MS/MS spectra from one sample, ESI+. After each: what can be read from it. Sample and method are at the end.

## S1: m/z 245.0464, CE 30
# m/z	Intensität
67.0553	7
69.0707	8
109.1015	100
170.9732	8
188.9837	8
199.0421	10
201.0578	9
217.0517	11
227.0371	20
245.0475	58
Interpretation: Losses from the precursor: H2O to 227.0371, CO to 217.0517, CH2O2 to 199.0421. Fragments with one fitting formula: 109.1015 C8H13+. Formula candidates: C10H13O5S+ 0.10. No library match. Retention time: 542 s.

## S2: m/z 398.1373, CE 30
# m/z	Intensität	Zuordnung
58.9617	19
65.0166	19
71.0863	23	C5H11+
115.1011	17
160.0431	100	C6H10NO2S+
174.0594	46	C7H12NO2S+
189.0702	26
245.0572	84	C12H9N2O4+
263.0694	27
307.1122	28	C15H19N2O3S+ (loss of C2H5NO3)
Interpretation: Best ion formula, uncertain: C17H24N3O6S+. Another ion of the same compound would help confirm this. Retention time: 554 s.

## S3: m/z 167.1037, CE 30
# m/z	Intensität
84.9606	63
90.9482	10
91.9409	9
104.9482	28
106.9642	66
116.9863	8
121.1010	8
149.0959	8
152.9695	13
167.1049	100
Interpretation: Ion formula C8H16NaO2+; adduct and structure open. Another ion of the same compound would help confirm this. Much of the strong signal is not assigned to this ion. Retention time: 545 s.

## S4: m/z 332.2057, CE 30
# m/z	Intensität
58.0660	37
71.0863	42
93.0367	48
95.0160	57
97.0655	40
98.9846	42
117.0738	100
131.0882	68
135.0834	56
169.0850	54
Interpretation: Fragments with one fitting formula: 97.0655 C6H9O+, 71.0863 C5H11+, 58.0660 C3H8N+. No confident formula. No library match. Retention time: 555 s.

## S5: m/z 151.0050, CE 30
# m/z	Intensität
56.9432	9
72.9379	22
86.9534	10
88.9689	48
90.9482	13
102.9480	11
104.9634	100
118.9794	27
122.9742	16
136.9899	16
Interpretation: Likely inorganic or metal-containing ion. Retention time: 548 s.

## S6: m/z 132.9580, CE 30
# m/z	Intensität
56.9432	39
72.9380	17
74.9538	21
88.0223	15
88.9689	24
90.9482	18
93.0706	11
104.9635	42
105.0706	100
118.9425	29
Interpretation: Losses from the precursor: CO to 104.9635. No confident formula. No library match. The spectrum may be mixed. Retention time: 549 s.

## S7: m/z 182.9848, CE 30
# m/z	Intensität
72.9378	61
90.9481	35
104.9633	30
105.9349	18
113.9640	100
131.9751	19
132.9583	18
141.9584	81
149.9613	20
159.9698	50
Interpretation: Likely inorganic or metal-containing ion. Retention time: 541 s.

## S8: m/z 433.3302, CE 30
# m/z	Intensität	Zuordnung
57.0709	55	C4H9+
68.0153	7
71.0863	100	C5H11+
85.1018	88	C6H13+
89.0605	9
99.1173	7	C7H15+
149.0232	78	C8H5O3+
169.0871	9	C9H13O3+
210.8752	7
223.0921	6
Interpretation: C27H45O4+; most likely C27H44O4 as [M+H]+. No structure assigned. Retention time: 540 s.
Possible structures for C27H44O4 [M+H]+ (probability): CC(C)CCCCCCCOC(=O)c1ccccc1C(=O)OCCCCCCC(C)C, p=0.14; 2-O-decyl 1-O-nonyl benzene-1,2-dicarboxylate, CCCCCCCCCCOC(=O)c1ccccc1C(=O)OCCCCCCCCC, p=0.09; not listed, p=0.77

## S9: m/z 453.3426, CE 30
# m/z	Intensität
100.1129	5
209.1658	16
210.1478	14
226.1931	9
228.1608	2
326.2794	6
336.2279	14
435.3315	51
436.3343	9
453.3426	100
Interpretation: Ion formula C24H45N4O4+; adduct and structure open. Retention time: 551 s.

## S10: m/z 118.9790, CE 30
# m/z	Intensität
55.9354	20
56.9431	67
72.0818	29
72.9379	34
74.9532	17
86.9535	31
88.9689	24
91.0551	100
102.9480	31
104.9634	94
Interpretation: Likely inorganic or metal-containing ion. Retention time: 548 s.

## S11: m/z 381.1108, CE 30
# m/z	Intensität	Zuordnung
91.0549	13	C7H7+
114.0378	17	C5H8NS+
128.0526	11	C6H10NS+
160.0429	100	C6H10NO2S+
172.0429	9	C7H10NO2S+
174.0591	33	C7H12NO2S+
189.0700	18
217.0637	22
231.0448	9
245.0581	65
Interpretation: C17H21N2O6S+; most likely C17H20N2O6S as [M+H]+. No structure assigned. Retention time: 551 s.
Possible structures for C17H20N2O6S [M+H]+ (probability): CC1(C)SC(C(NC(=O)Cc2ccccc2)C(=O)O)N(C=O)C1C(=O)O, p=0.43; not listed, p=0.57

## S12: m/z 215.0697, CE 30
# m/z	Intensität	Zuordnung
57.0711	7
69.0709	13
70.0418	8
109.1013	15
121.0291	100	C7H5O2+ (loss of C6H6O)
141.0009	35
155.9740	7
158.0269	20
198.1479	6
215.0697	95	precursor
Interpretation: C13H11O3+; most likely C13H10O3 as [M+H]+. No structure assigned. Retention time: 543 s.
Possible structures for C13H10O3 [M+H]+ (probability): Phenyl salicylate, O=C(Oc1ccccc1)c1ccccc1O, p=0.35; 4,4'-Dihydroxybenzophenone, O=C(c1ccc(O)cc1)c1ccc(O)cc1, p=0.13; 2,2'-Dihydroxybenzophenone, O=C(c1ccccc1O)c1ccccc1O, p=0.05; 2,4'-Dihydroxybenzophenone, O=C(c1ccc(O)cc1)c1ccccc1O, p=0.05; not listed, p=0.42

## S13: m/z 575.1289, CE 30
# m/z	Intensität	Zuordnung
122.0277	16	C3H8NO2S+
151.9843	36	C3H6NO2S2+
160.0432	23	C6H10NO2S+
176.0715	26	C10H10NO2+
195.0265	15
217.0638	33
220.0423	9
241.0298	100
295.0740	10
335.1088	8
Interpretation: [M+H]+ of C22H30N4O8S3; a weak lead is CC1(C)SC(C(NC(=O)Cc2ccccc2)C(=O)NC(CSSCC(N)C(=O)O)C(=O)O)NC1C(=O)O or something close to it. Likely class: Carboxylic acids and derivatives. Retention time: 544 s.
Possible structures for C22H30N4O8S3 [M+H]+ (probability): CC1(C)SC(C(NC(=O)Cc2ccccc2)C(=O)NC(CSSCC(N)C(=O)O)C(=O)O)NC1C(=O)O, p=0.48; not listed, p=0.52

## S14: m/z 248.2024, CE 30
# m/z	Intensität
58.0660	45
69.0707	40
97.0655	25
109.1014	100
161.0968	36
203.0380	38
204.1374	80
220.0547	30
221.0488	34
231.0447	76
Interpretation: Fragments with one fitting formula: 109.1014 C8H13+, 97.0655 C6H9O+, 69.0707 C5H9+, 58.0660 C3H8N+. No confident formula. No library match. Retention time: 544 s.

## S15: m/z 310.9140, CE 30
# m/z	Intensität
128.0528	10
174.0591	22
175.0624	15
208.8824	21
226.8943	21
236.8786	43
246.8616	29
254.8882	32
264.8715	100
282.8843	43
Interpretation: Likely inorganic or metal-containing ion. Retention time: 553 s.

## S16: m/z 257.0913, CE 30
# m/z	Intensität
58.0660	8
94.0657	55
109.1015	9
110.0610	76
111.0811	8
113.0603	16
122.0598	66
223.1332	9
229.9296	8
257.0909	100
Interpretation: Formula candidates: C14H13N2O3+ 0.72. The first would be C14H12N2O3 as [M+H]+. If C14H13N2O3+: main product ions: 122.0598 C7H8NO+, 113.0603 C6H9O2+, 110.0610 C6H8NO+, 94.0657 C6H8N+. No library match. Retention time: 543 s.

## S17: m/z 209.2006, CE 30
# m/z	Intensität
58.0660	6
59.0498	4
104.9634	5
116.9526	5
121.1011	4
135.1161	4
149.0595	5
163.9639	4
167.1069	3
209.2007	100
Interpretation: Best ion formula, uncertain: C13H25N2+. Retention time: 553 s.

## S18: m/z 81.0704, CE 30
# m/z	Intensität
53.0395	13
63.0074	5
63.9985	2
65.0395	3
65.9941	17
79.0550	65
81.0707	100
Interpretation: Losses from the precursor: C2H4 to 53.0395. Fragments with one fitting formula: 79.0550 C6H7+, 65.0395 C5H5+. No confident formula. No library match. Retention time: 544 s.

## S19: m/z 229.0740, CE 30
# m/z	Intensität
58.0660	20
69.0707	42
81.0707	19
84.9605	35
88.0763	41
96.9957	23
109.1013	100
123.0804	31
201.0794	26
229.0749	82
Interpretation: Losses from the precursor: CO to 201.0794. Fragments with one fitting formula: 109.1013 C8H13+, 88.0763 C4H10NO+, 81.0707 C6H9+, 69.0707 C5H9+, 58.0660 C3H8N+. Formula candidates: C10H14ClN2O2+ 0.11. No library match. Retention time: 546 s.

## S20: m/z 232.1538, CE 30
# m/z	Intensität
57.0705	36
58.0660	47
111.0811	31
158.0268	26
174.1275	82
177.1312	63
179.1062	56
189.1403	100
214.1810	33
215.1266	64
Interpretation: Ion formula C11H22NO4+; adduct and structure open. Retention time: 555 s.

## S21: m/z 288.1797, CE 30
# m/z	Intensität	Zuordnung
95.0494	11	C6H7O+
107.0502	17	C7H7O+
111.1177	10	C8H15+
119.0853	100	C9H11+
135.0803	35	C9H11O+
208.8825	21
226.8945	16
236.8787	14
254.8882	15
264.8714	14
Interpretation: C14H26NO5+; most likely C14H22O5 as [M+NH4]+. No structure assigned. Retention time: 548 s.

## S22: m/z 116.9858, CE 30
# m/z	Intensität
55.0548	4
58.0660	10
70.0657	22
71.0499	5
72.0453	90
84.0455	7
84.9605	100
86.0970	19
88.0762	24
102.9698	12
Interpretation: Losses from the precursor: CH4O to 84.9605. No confident formula. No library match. Retention time: 546 s.

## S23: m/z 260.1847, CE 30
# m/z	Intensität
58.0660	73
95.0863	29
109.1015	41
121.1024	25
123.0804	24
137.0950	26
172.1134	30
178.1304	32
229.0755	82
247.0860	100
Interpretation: Fragments with one fitting formula: 109.1015 C8H13+, 95.0863 C7H11+, 58.0660 C3H8N+. No confident formula. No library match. Retention time: 547 s.

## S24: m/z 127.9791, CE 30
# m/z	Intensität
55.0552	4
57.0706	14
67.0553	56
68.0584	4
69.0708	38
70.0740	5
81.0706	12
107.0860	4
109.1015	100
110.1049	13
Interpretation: Probably not a sample metabolite as such: iron adduct ion, FeC3H6NO+. A better scan would help confirm this. The spectrum may be mixed. Retention time: 546 s.

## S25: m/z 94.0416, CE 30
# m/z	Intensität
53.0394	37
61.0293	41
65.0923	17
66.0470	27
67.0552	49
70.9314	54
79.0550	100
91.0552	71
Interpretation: Losses from the precursor: CO to 66.0470. Fragments with one fitting formula: 53.0394 C4H5+. No confident formula. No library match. Retention time: 546 s.

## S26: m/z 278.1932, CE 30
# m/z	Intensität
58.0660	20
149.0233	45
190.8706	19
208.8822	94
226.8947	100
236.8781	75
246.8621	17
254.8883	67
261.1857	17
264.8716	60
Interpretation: Fragments with one fitting formula: 58.0660 C3H8N+. No confident formula. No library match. Retention time: 548 s.

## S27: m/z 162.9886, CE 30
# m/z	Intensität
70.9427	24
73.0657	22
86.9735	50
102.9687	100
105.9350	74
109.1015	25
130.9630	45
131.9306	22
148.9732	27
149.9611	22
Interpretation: Likely inorganic or metal-containing ion. Retention time: 549 s.

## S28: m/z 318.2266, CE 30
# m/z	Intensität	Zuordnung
57.0709	100	C4H9+
71.0863	61	C5H11+
85.1018	76	C6H13+
88.0763	66	C4H10NO+
97.0655	68	C6H9O+
115.0765	51	C6H11O2+
123.0817	59	C8H11O+
160.0431	93
262.8793	85
264.8755	98
Interpretation: Best ion formula, uncertain: C16H32NO5+. A better scan would help confirm this. Retention time: 546 s.

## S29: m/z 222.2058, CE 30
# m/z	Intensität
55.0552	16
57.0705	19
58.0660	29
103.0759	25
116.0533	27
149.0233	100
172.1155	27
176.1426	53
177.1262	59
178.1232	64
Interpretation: No confident formula. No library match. Retention time: 551 s.

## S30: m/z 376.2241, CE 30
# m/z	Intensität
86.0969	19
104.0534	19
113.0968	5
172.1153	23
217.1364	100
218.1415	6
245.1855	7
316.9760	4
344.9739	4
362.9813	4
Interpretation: Formula candidates: C18H35NO5P+ 0.50. The first would be C18H34NO5P as [M+H]+. If C18H35NO5P+: main product ions: 113.0968 C7H13O+, 86.0969 C5H12N+. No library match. Retention time: 543 s.

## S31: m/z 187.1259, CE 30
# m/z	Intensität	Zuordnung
88.0223	98	C3H6NS+ (loss of C6H13N)
109.1015	35	C8H13+ (loss of CH6N2S)
116.9526	25
117.9595	12
119.9755	16
122.9304	29
127.1123	13
134.9632	12
140.9405	24
187.1275	100	precursor
Interpretation: Tentatively 3-cyclohexyl-1,1-dimethylthiourea, CN(C)C(=S)NC1CCCCC1 (C9H18N2S, [M+H]+). Retention time: 550 s.
Possible structures for C9H18N2S [M+H]+ (probability): 3-cyclohexyl-1,1-dimethylthiourea, CN(C)C(=S)NC1CCCCC1, p=0.60; not listed, p=0.40

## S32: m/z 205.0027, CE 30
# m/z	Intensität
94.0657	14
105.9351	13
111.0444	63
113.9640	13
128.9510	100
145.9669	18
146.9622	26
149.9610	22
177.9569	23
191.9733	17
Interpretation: Likely inorganic or metal-containing ion. Retention time: 541 s.

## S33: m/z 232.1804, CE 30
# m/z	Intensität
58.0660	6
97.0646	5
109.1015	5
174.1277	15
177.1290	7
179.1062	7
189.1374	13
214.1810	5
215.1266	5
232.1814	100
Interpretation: Best ion formula, uncertain: C14H22N3+. The call may need more than this one scan. Retention time: 540 s.

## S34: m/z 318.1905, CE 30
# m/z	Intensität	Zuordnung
57.0709	100	C4H9+
71.0863	56	C5H11+
85.1018	50	C6H13+
97.0655	65	C6H9O+
109.1015	57	C8H13+
115.0753	44	C6H11O2+
160.0431	75
262.8753	41
264.8755	60
280.8912	45
Interpretation: Ion formula C15H28NO6+; adduct and structure open. A better scan would help confirm this. Retention time: 546 s.

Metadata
Species: Homo sapiens
Acquired on: Agilent 6545 QTOF
Run details: material: breast cancer cells; extract: 80% methanol; strain: MDA-MB-231; genotype: KDM2B knockdown (shKDM2B); chromatography: Reversed phase; Agilent InfityLab Poroshell 120 SB-C18 (100 x 2.1mm, 2.7um)
Data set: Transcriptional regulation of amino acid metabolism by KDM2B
